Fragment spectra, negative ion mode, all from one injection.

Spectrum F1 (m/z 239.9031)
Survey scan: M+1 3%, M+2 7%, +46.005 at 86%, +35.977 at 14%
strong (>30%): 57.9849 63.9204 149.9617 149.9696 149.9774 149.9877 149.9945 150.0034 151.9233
Reads as inorganic or metal-containing ion. Elutes at 4.8 min. Energy setting: 35.

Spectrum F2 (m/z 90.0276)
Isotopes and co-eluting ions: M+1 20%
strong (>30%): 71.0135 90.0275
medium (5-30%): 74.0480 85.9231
Tentative composition C3H5O3-. The selected precursor is its M+1 isotope peak. Elutes at 4.7 min. Energy setting: 35.

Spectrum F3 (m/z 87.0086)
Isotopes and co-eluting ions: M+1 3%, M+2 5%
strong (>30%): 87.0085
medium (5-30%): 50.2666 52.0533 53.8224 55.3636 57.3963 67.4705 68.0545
Composition C3H3O3-; not identified further. Possibly formed in the source. Some main peaks are unassigned, so the spectrum may be mixed. Elutes at 4.7 min. Energy setting: 35.

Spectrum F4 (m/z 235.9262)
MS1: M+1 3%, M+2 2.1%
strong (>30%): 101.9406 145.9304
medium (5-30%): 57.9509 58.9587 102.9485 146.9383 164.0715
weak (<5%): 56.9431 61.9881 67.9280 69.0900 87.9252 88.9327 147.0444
Reads as inorganic or metal-containing ion. Elutes at 4.7 min. Energy setting: 35.

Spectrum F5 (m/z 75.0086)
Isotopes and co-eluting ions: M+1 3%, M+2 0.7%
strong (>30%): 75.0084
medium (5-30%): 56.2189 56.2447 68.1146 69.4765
Composition C2H3O3-; not identified further. This scan alone may not settle the call. Elutes at 4.7 min. Energy setting: 35.

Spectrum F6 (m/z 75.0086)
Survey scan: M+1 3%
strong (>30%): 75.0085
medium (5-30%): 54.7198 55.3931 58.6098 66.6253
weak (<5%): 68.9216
Composition C2H3O3-; not identified further. This scan alone may not settle the call. Elutes at 4.8 min. Energy setting: 35.

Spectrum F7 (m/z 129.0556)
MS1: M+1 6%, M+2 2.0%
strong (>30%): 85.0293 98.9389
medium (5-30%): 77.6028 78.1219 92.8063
Tentative composition C6H9O3-. This scan alone may not settle the call. Some main peaks are unassigned, so the spectrum may be mixed. Elutes at 4.7 min. Energy setting: 35.

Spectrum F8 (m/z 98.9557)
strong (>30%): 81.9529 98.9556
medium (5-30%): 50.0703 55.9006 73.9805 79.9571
Reads as inorganic or metal-containing ion. Elutes at 4.7 min. Energy setting: 35.

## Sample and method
Source: Homo sapiens
Instrument: Thermo Fusion Tribrid Orbitrap
Clinical group: non-IBD control
Material: colon biopsy
Treatment: none (non-IBD control)
Sample: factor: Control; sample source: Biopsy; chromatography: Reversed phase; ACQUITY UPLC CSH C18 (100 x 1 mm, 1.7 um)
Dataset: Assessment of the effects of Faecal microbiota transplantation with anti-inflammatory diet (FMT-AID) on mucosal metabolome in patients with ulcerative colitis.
